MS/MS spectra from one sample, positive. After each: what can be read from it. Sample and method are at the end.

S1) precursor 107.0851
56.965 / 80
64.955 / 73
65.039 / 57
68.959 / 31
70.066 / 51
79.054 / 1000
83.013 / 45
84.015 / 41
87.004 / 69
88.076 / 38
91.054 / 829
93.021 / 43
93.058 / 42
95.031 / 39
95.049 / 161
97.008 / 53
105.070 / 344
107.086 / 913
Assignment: Candidate ion formulas, none certain: C8H11+ 0.62. Assuming C8H11+: peaks explained: 91.054 C7H7+, 79.054 C6H7+, 65.039 C5H5+. Losses from the precursor: C2H4 to 79.054. Eluted at 104 s.

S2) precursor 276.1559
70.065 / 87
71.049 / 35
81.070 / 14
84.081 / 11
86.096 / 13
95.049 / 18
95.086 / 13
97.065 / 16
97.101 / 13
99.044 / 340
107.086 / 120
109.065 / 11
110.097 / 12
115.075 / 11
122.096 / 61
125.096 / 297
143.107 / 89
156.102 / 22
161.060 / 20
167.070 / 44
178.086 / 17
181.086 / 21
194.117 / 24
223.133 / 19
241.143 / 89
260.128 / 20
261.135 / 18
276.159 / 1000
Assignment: By mass alone: 122.096 C8H12N+, 107.086 C8H11+, 71.049 C4H7O+, 70.065 C4H8N+. Possible markers: 70.065 (proline immonium). Eluted at 142 s.

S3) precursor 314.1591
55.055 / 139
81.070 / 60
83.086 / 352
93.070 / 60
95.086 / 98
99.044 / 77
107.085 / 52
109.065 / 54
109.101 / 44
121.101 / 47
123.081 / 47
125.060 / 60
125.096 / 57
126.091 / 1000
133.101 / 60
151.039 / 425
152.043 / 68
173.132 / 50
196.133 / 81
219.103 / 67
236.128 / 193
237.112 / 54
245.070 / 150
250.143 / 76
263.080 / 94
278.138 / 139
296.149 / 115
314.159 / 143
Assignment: Composition C15H24NO6+; not identified further. A better scan would help confirm this. Eluted at 170 s.
Peak formulas, by exact mass: m/z 55.055 C4H7+; m/z 81.070 C6H9+; m/z 83.086 C6H11+; m/z 93.070 C7H9+; m/z 95.086 C7H11+; m/z 99.044 C5H7O2+; m/z 107.085 C8H11+; m/z 109.065 C7H9O+; m/z 109.101 C8H13+; m/z 123.081 C8H11O+; m/z 125.060 C7H9O2+; m/z 126.091 C7H12NO+; m/z 151.039 C8H7O3+; m/z 173.132 C13H17+; m/z 196.133 C11H18NO2+; m/z 219.103 C13H15O3+ (loss of C2H9NO3); m/z 236.128 C13H18NO3+ (loss of C2H6O3); m/z 237.112 C13H17O4+ (loss of C2H7NO2); m/z 250.143 C14H20NO3+ (loss of CH2O2 + H2O); m/z 278.138 C15H20NO4+ (loss of 2 H2O); m/z 296.149 C15H22NO5+ (loss of H2O); m/z 314.159 C15H24NO6+ precursor

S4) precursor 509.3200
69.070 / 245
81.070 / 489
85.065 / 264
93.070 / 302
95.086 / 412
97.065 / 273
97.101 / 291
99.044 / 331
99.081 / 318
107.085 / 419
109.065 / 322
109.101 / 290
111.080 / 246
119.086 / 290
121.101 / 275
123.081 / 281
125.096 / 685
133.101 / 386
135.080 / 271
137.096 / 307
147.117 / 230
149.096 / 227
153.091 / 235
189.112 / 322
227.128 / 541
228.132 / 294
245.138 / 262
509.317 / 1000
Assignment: Candidate ion formulas, none certain: C27H45N2O7+ 0.10. By mass alone: 147.117 C11H15+, 119.086 C9H11+, 109.101 C8H13+, 107.085 C8H11+, 97.101 C7H13+, 95.086 C7H11+, 93.070 C7H9+, 81.070 C6H9+, 69.070 C5H9+. Eluted at 245 s.

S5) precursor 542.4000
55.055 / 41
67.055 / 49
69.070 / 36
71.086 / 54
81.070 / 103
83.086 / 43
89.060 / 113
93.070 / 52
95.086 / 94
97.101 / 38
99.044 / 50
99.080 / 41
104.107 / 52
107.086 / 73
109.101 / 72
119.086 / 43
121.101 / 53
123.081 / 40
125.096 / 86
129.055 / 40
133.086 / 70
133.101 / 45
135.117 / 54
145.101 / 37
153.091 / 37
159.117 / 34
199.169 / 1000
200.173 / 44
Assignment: Candidate ion formulas, none certain: C37H52NO2+ 0.23. By mass alone: 135.117 C10H15+, 109.101 C8H13+, 107.086 C8H11+, 104.107 C5H14NO+, 95.086 C7H11+, 93.070 C7H9+, 89.060 C4H9O2+, 81.070 C6H9+, 71.086 C5H11+. Eluted at 303 s.

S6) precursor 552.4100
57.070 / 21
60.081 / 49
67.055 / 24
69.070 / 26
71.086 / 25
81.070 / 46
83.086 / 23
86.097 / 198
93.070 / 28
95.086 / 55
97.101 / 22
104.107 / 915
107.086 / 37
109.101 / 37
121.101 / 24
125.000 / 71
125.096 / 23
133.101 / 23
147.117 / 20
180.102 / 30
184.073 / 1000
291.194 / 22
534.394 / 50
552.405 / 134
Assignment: By mass alone: 104.107 C5H14NO+, 95.086 C7H11+, 86.097 C5H12N+. Possible markers: 104.107 (choline). Eluted at 307 s.

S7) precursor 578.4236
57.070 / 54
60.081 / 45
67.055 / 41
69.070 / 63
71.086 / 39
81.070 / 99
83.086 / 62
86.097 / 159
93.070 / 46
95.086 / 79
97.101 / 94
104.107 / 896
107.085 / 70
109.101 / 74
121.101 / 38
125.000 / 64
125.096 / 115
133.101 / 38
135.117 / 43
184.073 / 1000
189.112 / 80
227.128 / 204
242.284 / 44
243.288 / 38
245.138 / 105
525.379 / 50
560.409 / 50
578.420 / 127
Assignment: By mass alone: 109.101 C8H13+, 107.085 C8H11+, 104.107 C5H14NO+, 97.101 C7H13+, 95.086 C7H11+, 86.097 C5H12N+, 83.086 C6H11+, 81.070 C6H9+, 69.070 C5H9+, 57.070 C4H9+. Possible markers: 104.107 (choline). Eluted at 315 s.

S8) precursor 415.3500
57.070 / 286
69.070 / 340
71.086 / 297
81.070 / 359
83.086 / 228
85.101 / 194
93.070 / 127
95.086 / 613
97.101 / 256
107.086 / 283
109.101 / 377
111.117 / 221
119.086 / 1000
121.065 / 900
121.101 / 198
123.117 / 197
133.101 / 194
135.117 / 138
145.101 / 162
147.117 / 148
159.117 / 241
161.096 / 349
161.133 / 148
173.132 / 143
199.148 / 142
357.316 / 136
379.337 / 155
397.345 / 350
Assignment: Candidate ion formulas, none certain: C23H47N2O4+ 0.26. By mass alone: 173.132 C13H17+, 161.133 C12H17+, 159.117 C12H15+, 147.117 C11H15+, 145.101 C11H13+, 135.117 C10H15+, 123.117 C9H15+, 119.086 C9H11+, 111.117 C8H15+, 109.101 C8H13+, 107.086 C8H11+, 97.101 C7H13+, 95.086 C7H11+, 93.070 C7H9+, 85.101 C6H13+, 83.086 C6H11+, 81.070 C6H9+, 71.086 C5H11+, 69.070 C5H9+, 57.070 C4H9+. Eluted at 361 s.

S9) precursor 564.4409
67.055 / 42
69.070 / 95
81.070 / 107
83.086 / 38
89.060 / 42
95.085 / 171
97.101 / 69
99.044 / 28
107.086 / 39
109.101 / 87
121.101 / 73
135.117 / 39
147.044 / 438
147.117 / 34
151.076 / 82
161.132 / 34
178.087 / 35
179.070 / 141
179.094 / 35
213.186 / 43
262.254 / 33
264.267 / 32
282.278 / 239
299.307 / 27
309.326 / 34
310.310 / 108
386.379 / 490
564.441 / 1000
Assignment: Candidate ion formulas, none certain: C37H58NO3+ 0.65. Assuming C37H58NO3+: assigned ions: 386.379 C27H48N+, 310.310 C20H40NO+, 282.278 C18H36NO+, 262.254 C18H32N+, 213.186 C13H25O2+, 179.070 C10H11O3+, 178.087 C10H12NO2+, 161.132 C12H17+, 151.076 C9H11O2+, 147.117 C11H15+, 147.044 C9H7O2+, 135.117 C10H15+, 109.101 C8H13+, 107.086 C8H11+, 99.044 C5H7O2+, 97.101 C7H13+, 95.085 C7H11+, 83.086 C6H11+, 81.070 C6H9+, 69.070 C5H9+, 67.055 C5H7+. Eluted at 379 s.

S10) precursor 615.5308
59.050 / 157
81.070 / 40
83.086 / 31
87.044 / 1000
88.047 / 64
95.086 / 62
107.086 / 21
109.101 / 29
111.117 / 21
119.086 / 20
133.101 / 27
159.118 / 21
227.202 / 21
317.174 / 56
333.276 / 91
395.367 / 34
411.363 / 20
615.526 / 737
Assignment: Candidate ion formulas, none certain: C35H71N2O6+ 0.44; C40H71O4+ 0.12. By mass alone: 95.086 C7H11+, 87.044 C4H7O2+, 59.050 C3H7O+. Eluted at 399 s.

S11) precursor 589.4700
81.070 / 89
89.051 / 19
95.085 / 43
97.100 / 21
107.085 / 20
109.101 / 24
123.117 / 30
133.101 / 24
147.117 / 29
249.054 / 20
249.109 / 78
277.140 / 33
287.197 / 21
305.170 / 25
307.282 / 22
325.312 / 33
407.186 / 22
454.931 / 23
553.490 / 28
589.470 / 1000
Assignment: By mass alone: 147.117 C11H15+, 123.117 C9H15+, 109.101 C8H13+, 107.085 C8H11+, 97.100 C7H13+, 95.085 C7H11+, 81.070 C6H9+. Eluted at 404 s.

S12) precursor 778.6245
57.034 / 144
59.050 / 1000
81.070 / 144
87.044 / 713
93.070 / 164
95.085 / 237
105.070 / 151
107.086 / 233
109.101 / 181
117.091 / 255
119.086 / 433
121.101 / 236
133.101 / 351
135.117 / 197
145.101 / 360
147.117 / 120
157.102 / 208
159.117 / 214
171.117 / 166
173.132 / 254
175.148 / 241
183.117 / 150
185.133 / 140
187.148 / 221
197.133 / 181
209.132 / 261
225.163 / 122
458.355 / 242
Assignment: By mass alone: 173.132 C13H17+, 171.117 C13H15+, 159.117 C12H15+, 157.102 C12H13+, 147.117 C11H15+, 145.101 C11H13+, 135.117 C10H15+, 119.086 C9H11+, 109.101 C8H13+, 107.086 C8H11+, 105.070 C8H9+, 95.085 C7H11+, 93.070 C7H9+, 87.044 C4H7O2+, 81.070 C6H9+, 59.050 C3H7O+, 57.034 C3H5O+. Eluted at 407 s.

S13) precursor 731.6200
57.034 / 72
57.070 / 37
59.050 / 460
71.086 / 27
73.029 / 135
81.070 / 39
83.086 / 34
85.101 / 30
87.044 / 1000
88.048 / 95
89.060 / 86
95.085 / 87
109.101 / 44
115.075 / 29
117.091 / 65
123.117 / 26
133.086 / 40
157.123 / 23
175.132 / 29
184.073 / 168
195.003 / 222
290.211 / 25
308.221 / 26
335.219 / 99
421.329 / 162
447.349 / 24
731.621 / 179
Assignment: By mass alone: 95.085 C7H11+, 89.060 C4H9O2+, 87.044 C4H7O2+, 73.029 C3H5O2+, 59.050 C3H7O+, 57.034 C3H5O+. Eluted at 427 s.

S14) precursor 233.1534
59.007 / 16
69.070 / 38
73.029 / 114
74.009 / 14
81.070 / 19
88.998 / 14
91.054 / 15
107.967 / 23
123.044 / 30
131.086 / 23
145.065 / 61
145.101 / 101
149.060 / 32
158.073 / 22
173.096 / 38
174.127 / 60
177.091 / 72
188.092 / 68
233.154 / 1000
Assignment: Ion C15H21O2+, likely [M+H]+ of C15H20O2; structure open. Eluted at 428 s.
Peak formulas, by exact mass: m/z 69.070 C5H9+; m/z 73.029 C3H5O2+; m/z 81.070 C6H9+; m/z 91.054 C7H7+; m/z 123.044 C7H7O2+; m/z 131.086 C10H11+; m/z 145.065 C10H9O+ (loss of C5H12O); m/z 145.101 C11H13+ (loss of C4H8O2); m/z 149.060 C9H9O2+ (loss of C6H12); m/z 158.073 C11H10O+•; m/z 173.096 C12H13O+ (loss of C3H8O); m/z 177.091 C11H13O2+ (loss of C4H8); m/z 233.154 C15H21O2+ precursor
Structure candidates for C15H20O2 [M+H]+, most likely first: Nootkatin, CC(C)=CCc1ccc(O)c(=O)cc1C(C)C 0.16; other 0.84

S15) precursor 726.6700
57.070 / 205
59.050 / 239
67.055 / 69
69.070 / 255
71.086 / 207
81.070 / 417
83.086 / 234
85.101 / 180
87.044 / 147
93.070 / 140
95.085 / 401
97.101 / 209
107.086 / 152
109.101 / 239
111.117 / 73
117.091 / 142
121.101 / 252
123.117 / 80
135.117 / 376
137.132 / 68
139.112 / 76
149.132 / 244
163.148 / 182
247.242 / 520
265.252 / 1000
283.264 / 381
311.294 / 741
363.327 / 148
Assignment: Candidate ion formulas, none certain: C43H88N3O5+ 0.23. By mass alone: 163.148 C12H19+, 149.132 C11H17+, 137.132 C10H17+, 135.117 C10H15+, 123.117 C9H15+, 111.117 C8H15+, 109.101 C8H13+, 107.086 C8H11+, 97.101 C7H13+, 95.085 C7H11+, 93.070 C7H9+, 87.044 C4H7O2+, 85.101 C6H13+, 83.086 C6H11+, 81.070 C6H9+, 71.086 C5H11+, 69.070 C5H9+, 67.055 C5H7+, 59.050 C3H7O+, 57.070 C4H9+. Eluted at 429 s.

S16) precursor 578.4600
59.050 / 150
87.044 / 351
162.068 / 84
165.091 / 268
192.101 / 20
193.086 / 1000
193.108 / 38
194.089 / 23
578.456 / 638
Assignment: Candidate ion formulas, none certain: C31H64NO8+ 0.34. By mass alone: 87.044 C4H7O2+, 59.050 C3H7O+. Eluted at 432 s.

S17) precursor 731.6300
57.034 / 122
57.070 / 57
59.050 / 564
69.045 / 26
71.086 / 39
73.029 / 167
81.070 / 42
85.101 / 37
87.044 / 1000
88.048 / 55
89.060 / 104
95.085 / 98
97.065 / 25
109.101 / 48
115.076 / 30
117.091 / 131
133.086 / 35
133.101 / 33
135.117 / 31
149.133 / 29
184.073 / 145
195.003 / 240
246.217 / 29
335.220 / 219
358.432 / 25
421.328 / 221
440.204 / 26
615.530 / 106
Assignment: By mass alone: 95.085 C7H11+, 89.060 C4H9O2+, 87.044 C4H7O2+, 73.029 C3H5O2+, 59.050 C3H7O+, 57.070 C4H9+, 57.034 C3H5O+. Eluted at 440 s.

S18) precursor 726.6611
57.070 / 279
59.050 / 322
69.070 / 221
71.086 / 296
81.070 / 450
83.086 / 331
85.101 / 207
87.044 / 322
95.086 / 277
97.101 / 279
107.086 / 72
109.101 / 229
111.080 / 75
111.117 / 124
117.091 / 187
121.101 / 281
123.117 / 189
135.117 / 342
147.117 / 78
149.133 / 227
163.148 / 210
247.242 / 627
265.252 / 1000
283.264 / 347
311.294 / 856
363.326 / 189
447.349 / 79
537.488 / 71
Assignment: Candidate ion formulas, none certain: C44H88NO6+ 0.83. Top candidate: [M+NH4]+ of C44H84O6. Assuming C44H88NO6+: fragment formulas: 537.488 C34H65O4+, 363.326 C24H43O2+, 311.294 C20H39O2+, 283.264 C18H35O2+, 265.252 C18H33O+, 247.242 C18H31+, 163.148 C12H19+, 149.133 C11H17+, 147.117 C11H15+, 135.117 C10H15+, 123.117 C9H15+, 117.091 C6H13O2+, 111.117 C8H15+, 111.080 C7H11O+, 109.101 C8H13+, 107.086 C8H11+, 97.101 C7H13+, 95.086 C7H11+, 87.044 C4H7O2+, 85.101 C6H13+, 83.086 C6H11+, 81.070 C6H9+, 71.086 C5H11+, 69.070 C5H9+, 59.050 C3H7O+, 57.070 C4H9+. Eluted at 440 s.

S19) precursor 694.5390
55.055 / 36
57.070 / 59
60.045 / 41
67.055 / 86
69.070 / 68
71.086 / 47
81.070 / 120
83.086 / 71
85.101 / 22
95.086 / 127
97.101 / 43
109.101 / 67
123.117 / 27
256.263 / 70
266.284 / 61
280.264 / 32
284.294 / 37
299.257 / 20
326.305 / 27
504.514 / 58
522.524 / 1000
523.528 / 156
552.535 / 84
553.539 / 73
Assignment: By mass alone: 109.101 C8H13+, 95.086 C7H11+, 83.086 C6H11+, 81.070 C6H9+, 69.070 C5H9+, 67.055 C5H7+, 57.070 C4H9+. Eluted at 460 s.

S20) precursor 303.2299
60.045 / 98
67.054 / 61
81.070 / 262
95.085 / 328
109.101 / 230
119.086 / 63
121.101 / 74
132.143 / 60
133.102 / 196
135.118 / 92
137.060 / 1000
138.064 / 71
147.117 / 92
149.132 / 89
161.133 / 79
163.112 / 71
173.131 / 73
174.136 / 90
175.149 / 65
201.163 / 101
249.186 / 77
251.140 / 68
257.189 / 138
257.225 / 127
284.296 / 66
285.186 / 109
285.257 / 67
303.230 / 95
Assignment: Tentative composition C20H31O2+. Eluted at 529 s.
Peak formulas, by exact mass: m/z 67.054 C5H7+; m/z 81.070 C6H9+; m/z 95.085 C7H11+; m/z 109.101 C8H13+; m/z 119.086 C9H11+; m/z 135.118 C10H15+; m/z 137.060 C8H9O2+; m/z 147.117 C11H15+; m/z 149.132 C11H17+; m/z 161.133 C12H17+; m/z 163.112 C11H15O+; m/z 173.131 C13H17+; m/z 175.149 C13H19+; m/z 201.163 C15H21+; m/z 249.186 C16H25O2+ (loss of C4H6); m/z 257.189 C18H25O+ (loss of C2H6O); m/z 257.225 C19H29+ (loss of CH2O2); m/z 303.230 C20H31O2+ precursor

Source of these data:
Organism: Homo sapiens
Acquired on: Q Exactive
Study design: Metabolomics of human urine, feces and swabs of skin, oral, nasal, anal and vaginal sites from women living along an urbanization gradient, from jungle villages to the city. The design compares rural and urban living within each body site.
Material: anal region
Extract: ethanol-water (9:1)
Clinical group: healthy
Method: C18 positive ESI, Q Exactive
Title: Amerindians UrbanizationGradient
